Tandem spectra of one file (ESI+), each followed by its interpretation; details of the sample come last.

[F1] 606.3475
227.128 999 C12H19O4+
125.096 525
401.216 492 C20H33O8+
189.112 486 C9H17O4+
213.112 463 C11H17O4+
383.206 384 C20H31O7+
97.101 316 C7H13+
553.300 275 C29H45O10+ (2 H2O + NH3 lost)
83.086 268 C6H11+
415.232 260 C21H35O8+
397.221 231 C21H33O7+
571.310 210 C29H47O11+ (H2O + NH3 lost)
175.096 198 C8H15O4+
153.091 164 C9H13O2+
157.086 160 C8H13O3+
171.101 159 C9H15O3+
245.138 148 C12H21O5+
111.080 135 C7H11O+
535.289 119 C29H43O9+ (H9NO3 lost)
139.075 114 C8H11O2+
107.085 99 C8H11+
365.196 80
Annotation?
Ion formula probably C29H52NO12+. Retention time: 5.0 min.

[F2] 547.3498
125.096 999
97.101 578 C7H13+
107.086 526 C8H11+
81.070 317 C6H9+
121.101 295 C9H13+
95.086 274 C7H11+
189.112 254 C9H17O4+
227.127 249 C12H19O4+
387.237 242 C20H35O7+
135.080 229
133.101 224 C10H13+
79.054 220 C6H7+
93.070 212 C7H9+
109.101 211 C8H13+
145.101 202 C11H13+
83.086 202 C6H11+
153.091 200 C9H13O2+
245.138 191 C12H21O5+
119.086 188 C9H11+
85.065 177 C5H9O+
109.065 165 C7H9O+
95.049 161 C6H7O+
Identity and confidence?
Ion formula probably C28H51O10+. This ion alone may not settle the call. (p = 0.60). Retention time: 5.0 min.

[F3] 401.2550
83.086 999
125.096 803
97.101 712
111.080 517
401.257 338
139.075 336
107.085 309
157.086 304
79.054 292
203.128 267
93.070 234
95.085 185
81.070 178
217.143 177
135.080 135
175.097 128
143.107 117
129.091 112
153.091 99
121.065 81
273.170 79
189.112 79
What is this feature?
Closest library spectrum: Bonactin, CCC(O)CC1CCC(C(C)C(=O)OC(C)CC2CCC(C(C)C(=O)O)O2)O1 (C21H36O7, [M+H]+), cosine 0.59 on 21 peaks; too weak to name it. No confident formula. By mass alone: 157.086 C8H13O3+, 153.091 C9H13O2+, 143.107 C8H15O2+, 129.091 C7H13O2+, 121.065 C8H9O+, 111.080 C7H11O+, 107.085 C8H11+, 97.101 C7H13+, 95.085 C7H11+, 93.070 C7H9+, 83.086 C6H11+, 81.070 C6H9+, 79.054 C6H7+. Retention time: 4.8 min.

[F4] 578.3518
189.112 999 C9H17O4+
125.096 993
227.127 629 C12H19O4+
97.101 568 C7H13+
83.086 539 C6H11+
231.123 490 C11H19O5+
175.096 485 C8H15O4+
213.112 460 C11H17O4+
543.315 425 C28H47O10+ (H2O + NH3 lost)
111.080 279 C7H11O+
525.304 267 C28H45O9+ (2 H2O + NH3 lost)
245.137 247 C12H21O5+
107.086 243 C8H11+
171.101 215 C9H15O3+
355.209 214
157.086 212 C8H13O3+
387.238 199 C20H35O7+
369.227 182 C20H33O6+
143.107 141 C8H15O2+
83.049 132 C5H7O+
139.075 120 C8H11O2+
383.207 118
What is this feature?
Ion formula probably C28H52NO11+. Retention time: 5.1 min.

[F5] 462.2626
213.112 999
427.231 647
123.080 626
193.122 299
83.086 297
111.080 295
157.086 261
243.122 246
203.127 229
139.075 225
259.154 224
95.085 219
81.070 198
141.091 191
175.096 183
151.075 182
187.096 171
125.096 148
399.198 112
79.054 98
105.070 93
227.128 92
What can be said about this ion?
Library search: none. No confident formula. By mass alone: 157.086 C8H13O3+, 141.091 C8H13O2+, 123.080 C8H11O+, 111.080 C7H11O+, 105.070 C8H9+, 95.085 C7H11+, 83.086 C6H11+, 81.070 C6H9+, 79.054 C6H7+. Retention time: 4.8 min.

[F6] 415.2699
125.096 999
97.101 950 C7H13+
107.085 406 C8H11+
83.086 292 C6H11+
217.143 285 C11H21O4+
79.054 283 C6H7+
415.270 276 C22H39O7+ precursor
153.091 192 C9H13O2+
135.080 192
189.112 169 C9H17O4+
81.070 142 C6H9+
143.107 78 C8H15O2+
93.070 76 C7H9+
199.132 69 C11H19O3+
171.101 66 C9H15O3+
109.101 56 C8H13+
171.138 54 C10H19O2+
83.049 43 C5H7O+
What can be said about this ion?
Ion formula probably C22H39O7+. This ion alone may not settle the call. (p = 0.67). Retention time: 5.0 min.

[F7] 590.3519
123.080 999 C8H11O+
227.128 911 C12H19O4+
189.112 884 C9H17O4+
125.096 817
555.316 629 C29H47O10+ (H2O + NH3 lost)
369.227 563 C20H33O6+
413.216 530 C21H33O8+
97.101 513 C7H13+
95.086 364 C7H11+
81.070 326 C6H9+
385.221 312 C20H33O7+
187.096 307 C9H15O4+
141.091 288 C8H13O2+
245.138 233 C12H21O5+
151.075 227 C9H11O2+
79.054 224 C6H7+
243.122 206 C12H19O5+
107.085 196 C8H11+
171.102 191 C9H15O3+
153.091 158 C9H13O2+
83.086 146 C6H11+
105.070 145 C8H9+
What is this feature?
Ion formula probably C29H52NO11+. (p = 0.67). Retention time: 5.0 min.

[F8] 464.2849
227.128 999 C12H19O4+
245.138 947 C12H21O5+
125.096 878
429.248 850 C22H37O8+ (H2O + NH3 lost)
189.112 678 C9H17O4+
83.086 606 C6H11+
97.101 519 C7H13+
111.080 458 C7H11O+
259.154 452 C13H23O5+
157.086 420 C8H13O3+
213.112 404 C11H17O4+
203.128 348 C10H19O4+
175.096 319 C8H15O4+
139.075 284 C8H11O2+
231.123 256 C11H19O5+
171.101 235 C9H15O3+
273.169 205 C14H25O5+
217.143 184 C11H21O4+
107.085 172 C8H11+
135.080 155
153.091 145 C9H13O2+
383.205 111 C20H31O7+ (C2H11NO2 lost)
Identity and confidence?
Ion formula probably C22H42NO9+. Retention time: 4.9 min.

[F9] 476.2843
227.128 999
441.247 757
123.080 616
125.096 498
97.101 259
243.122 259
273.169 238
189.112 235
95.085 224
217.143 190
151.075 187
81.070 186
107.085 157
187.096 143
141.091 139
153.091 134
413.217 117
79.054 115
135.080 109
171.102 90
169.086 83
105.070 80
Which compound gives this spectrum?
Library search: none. Candidate ion formulas, none certain: C23H42NO9+, score 0.75. If right, neutral C23H38O9, [M+NH4]+. Assuming C23H42NO9+: peaks explained: 441.247 C23H37O8+, 413.217 C21H33O8+, 273.169 C14H25O5+, 243.122 C12H19O5+, 227.128 C12H19O4+, 217.143 C11H21O4+, 189.112 C9H17O4+, 187.096 C9H15O4+, 171.102 C9H15O3+, 169.086 C9H13O3+, 153.091 C9H13O2+, 151.075 C9H11O2+, 141.091 C8H13O2+, 123.080 C8H11O+, 107.085 C8H11+, 105.070 C8H9+, 97.101 C7H13+, 95.085 C7H11+, 81.070 C6H9+, 79.054 C6H7+. Neutral losses: H2O + NH3 to 441.247. Retention time: 5.1 min.

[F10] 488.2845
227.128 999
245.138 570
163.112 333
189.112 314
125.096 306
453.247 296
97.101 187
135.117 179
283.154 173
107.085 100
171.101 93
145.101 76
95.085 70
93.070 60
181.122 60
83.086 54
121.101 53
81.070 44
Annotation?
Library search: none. Candidate ion formulas, none certain: C24H42NO9+, score 0.81. If right, neutral C24H38O9, [M+NH4]+. Assuming C24H42NO9+: peaks explained: 453.247 C24H37O8+, 283.154 C15H23O5+, 245.138 C12H21O5+, 227.128 C12H19O4+, 189.112 C9H17O4+, 181.122 C11H17O2+, 171.101 C9H15O3+, 163.112 C11H15O+, 145.101 C11H13+, 135.117 C10H15+, 121.101 C9H13+, 107.085 C8H11+, 97.101 C7H13+, 95.085 C7H11+, 93.070 C7H9+, 83.086 C6H11+, 81.070 C6H9+. Neutral losses: H2O + NH3 to 453.247. Retention time: 4.7 min.

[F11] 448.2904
227.128 999 C12H19O4+
245.138 984 C12H21O5+
413.253 666 C22H37O7+ (H2O + NH3 lost)
243.159 630 C13H23O4+
125.096 612
189.112 585 C9H17O4+
123.117 499 C9H15+
187.133 406 C10H19O3+
97.101 366 C7H13+
133.101 213 C10H13+
81.070 190 C6H9+
83.049 143 C5H7O+
83.086 142 C6H11+
107.085 134 C8H11+
171.101 119 C9H15O3+
109.101 88 C8H13+
93.070 80 C7H9+
151.112 65 C10H15O+
135.080 55
169.122 52 C10H17O2+
153.091 50 C9H13O2+
111.080 47 C7H11O+
Annotation?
Ion formula probably C22H42NO8+. Retention time: 4.7 min.

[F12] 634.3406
227.128 999 C12H19O4+
139.075 619 C8H11O2+
125.096 431
411.200 416 C21H31O8+
189.112 368 C9H17O4+
415.232 359 C21H35O8+
167.070 339 C9H11O3+
581.293 270 C30H45O11+ (2 H2O + NH3 lost)
97.101 264 C7H13+
245.138 199 C12H21O5+
397.221 179 C21H33O7+
111.080 134 C7H11O+
171.101 133 C9H15O3+
429.209 130
93.070 116 C7H9+
107.085 93 C8H11+
83.085 93 C6H11+
563.281 83
153.091 77 C9H13O2+
241.106 64 C12H17O5+
81.070 61 C6H9+
393.189 58
Which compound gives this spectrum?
Ion formula probably C30H52NO13+. (p = 0.69). Retention time: 4.8 min.

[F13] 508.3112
173.117 999 C9H17O3+
125.096 958
109.101 881 C8H13+
275.149 693 C13H23O6+
273.169 643 C14H25O5+
155.106 561 C9H15O2+
97.101 543 C7H13+
473.274 517 C24H41O9+ (H2O + NH3 lost)
227.127 474 C12H19O4+
217.143 440 C11H21O4+
189.112 424 C9H17O4+
107.086 287 C8H11+
153.091 212 C9H13O2+
171.102 207 C9H15O3+
135.080 203
83.086 187 C6H11+
229.143 170 C12H21O4+
79.054 136 C6H7+
137.096 136 C9H13O+
119.085 121 C9H11+
95.085 117 C7H11+
111.080 98 C7H11O+
What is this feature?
Ion C24H46NO10+, likely [M+NH4]+ of C24H42O10; structure open. (p = 0.86). Retention time: 4.8 min.

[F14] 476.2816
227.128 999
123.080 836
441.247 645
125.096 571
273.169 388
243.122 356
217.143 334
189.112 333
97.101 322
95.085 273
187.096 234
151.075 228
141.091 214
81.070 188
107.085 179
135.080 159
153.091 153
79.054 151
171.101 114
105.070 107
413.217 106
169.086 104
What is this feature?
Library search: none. No confident formula. By mass alone: 171.101 C9H15O3+, 141.091 C8H13O2+, 123.080 C8H11O+, 107.085 C8H11+, 105.070 C8H9+, 97.101 C7H13+, 95.085 C7H11+, 81.070 C6H9+, 79.054 C6H7+. Retention time: 5.0 min.

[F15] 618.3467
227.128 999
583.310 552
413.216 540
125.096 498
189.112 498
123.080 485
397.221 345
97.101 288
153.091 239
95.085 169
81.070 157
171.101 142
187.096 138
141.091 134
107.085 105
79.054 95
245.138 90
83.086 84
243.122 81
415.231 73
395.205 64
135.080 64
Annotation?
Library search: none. Candidate ion formulas, none certain: C30H52NO12+, score 0.52. Assuming C30H52NO12+: assigned ions: 583.310 C30H47O11+, 415.231 C21H35O8+, 413.216 C21H33O8+, 397.221 C21H33O7+, 395.205 C21H31O7+, 245.138 C12H21O5+, 243.122 C12H19O5+, 227.128 C12H19O4+, 189.112 C9H17O4+, 187.096 C9H15O4+, 171.101 C9H15O3+, 153.091 C9H13O2+, 141.091 C8H13O2+, 123.080 C8H11O+, 107.085 C8H11+, 97.101 C7H13+, 95.085 C7H11+, 83.086 C6H11+, 81.070 C6H9+, 79.054 C6H7+. Neutral losses: H2O + NH3 to 583.310. Retention time: 5.1 min.

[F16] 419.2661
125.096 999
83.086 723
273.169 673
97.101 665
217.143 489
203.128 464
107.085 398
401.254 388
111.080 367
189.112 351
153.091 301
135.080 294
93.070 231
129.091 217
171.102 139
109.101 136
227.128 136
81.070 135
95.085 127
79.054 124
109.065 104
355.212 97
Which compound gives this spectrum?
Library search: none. Candidate ion formulas, none certain: C25H36N2NaO2+, score 0.21. Neutral losses: H2O to 401.254. By mass alone: 171.102 C9H15O3+, 129.091 C7H13O2+, 111.080 C7H11O+, 109.101 C8H13+, 109.065 C7H9O+, 107.085 C8H11+, 97.101 C7H13+, 95.085 C7H11+, 93.070 C7H9+, 83.086 C6H11+, 81.070 C6H9+, 79.054 C6H7+. Retention time: 4.8 min.

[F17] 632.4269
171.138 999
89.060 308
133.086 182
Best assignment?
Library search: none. Candidate ion formulas, none certain: C33H63NO8P+, score 0.76; C35H58N3O7+, score 0.12. If right, neutral C33H62NO8P, [M+H]+. By mass alone: 171.138 C10H19O2+, 133.086 C6H13O3+, 89.060 C4H9O2+. Possible markers: 133.086 (polyethylene glycol unit), 89.060 (polyethylene glycol unit). Retention time: 4.7 min.

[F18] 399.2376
109.101 999 C8H13+
97.101 731 C7H13+
125.096 706
399.238 602 C21H35O7+ precursor
189.112 407 C9H17O4+
83.086 283 C6H11+
107.085 235 C8H11+
81.070 194 C6H9+
227.128 190 C12H19O4+
173.117 189 C9H17O3+
95.085 145 C7H11+
93.070 116 C7H9+
119.085 110 C9H11+
79.054 101 C6H7+
135.080 80
111.080 78 C7H11O+
137.096 74 C9H13O+
171.102 73 C9H15O3+
91.054 70 C7H7+
155.106 70 C9H15O2+
153.091 66 C9H13O2+
151.076 58 C9H11O2+
Best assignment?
Ion C21H35O7+, likely [M+H]+ of C21H34O7; structure open. (p = 0.73). Retention time: 4.7 min.

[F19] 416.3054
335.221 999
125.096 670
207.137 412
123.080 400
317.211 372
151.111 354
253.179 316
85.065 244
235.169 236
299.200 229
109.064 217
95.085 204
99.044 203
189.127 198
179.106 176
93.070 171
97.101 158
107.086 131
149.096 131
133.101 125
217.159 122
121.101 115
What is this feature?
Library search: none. No confident formula. By mass alone: 151.111 C10H15O+, 149.096 C10H13O+, 133.101 C10H13+, 123.080 C8H11O+, 121.101 C9H13+, 109.064 C7H9O+, 107.086 C8H11+, 97.101 C7H13+, 95.085 C7H11+, 93.070 C7H9+, 85.065 C5H9O+. Retention time: 4.9 min.

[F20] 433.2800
217.143 999 C11H21O4+
125.096 911
97.101 703 C7H13+
415.269 352 C22H39O7+ (H2O lost)
273.170 338 C14H25O5+
107.085 338 C8H11+
189.112 328 C9H17O4+
83.086 195 C6H11+
153.091 190 C9H13O2+
135.080 166
79.054 165 C6H7+
81.070 107 C6H9+
171.102 93 C9H15O3+
143.106 76 C8H15O2+
227.128 71 C12H19O4+
155.070 68 C8H11O3+
93.070 65 C7H9+
369.227 61 C20H33O6+ (C2H8O2 lost)
199.132 53 C11H19O3+
171.138 49 C10H19O2+
109.101 45 C8H13+
Which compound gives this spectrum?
Ion formula probably C22H41O8+. (p = 0.88). Retention time: 5.0 min.

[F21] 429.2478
83.086 999 C6H11+
125.096 802
97.101 731 C7H13+
429.247 560 C22H37O8+ precursor
111.080 532 C7H11O+
157.086 309 C8H13O3+
107.085 259 C8H11+
227.128 250 C12H19O4+
189.112 246 C9H17O4+
139.075 244 C8H11O2+
175.096 184 C8H15O4+
203.127 168 C10H19O4+
93.070 149 C7H9+
79.054 142 C6H7+
135.080 137
217.143 123 C11H21O4+
213.112 107 C11H17O4+
153.091 106 C9H13O2+
129.091 87 C7H13O2+
95.085 83 C7H11+
81.070 82 C6H9+
143.107 68 C8H15O2+
Annotation?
Ion formula probably C22H37O8+. (p = 0.80). Retention time: 4.9 min.

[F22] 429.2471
83.086 999 C6H11+
125.096 747
97.101 550 C7H13+
111.080 437 C7H11O+
429.248 429 C22H37O8+ precursor
175.096 377 C8H15O4+
213.112 353 C11H17O4+
107.085 285 C8H11+
217.143 269 C11H21O4+
135.080 198
157.086 180 C8H13O3+
153.091 169 C9H13O2+
93.070 110 C7H9+
79.054 108 C6H7+
139.075 82 C8H11O2+
129.091 73 C7H13O2+
171.138 65 C10H19O2+
171.102 62 C9H15O3+
81.070 60 C6H9+
189.112 56 C9H17O4+
109.101 49 C8H13+
Which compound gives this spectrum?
Ion formula probably C22H37O8+. (p = 0.80). Retention time: 5.0 min.

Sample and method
Species named by the depositors: Homo sapiens
Acquired on: Q Exactive
Setting: house
Extract: ethanol
Material: surface swab
Dataset: Homechem LCMS data
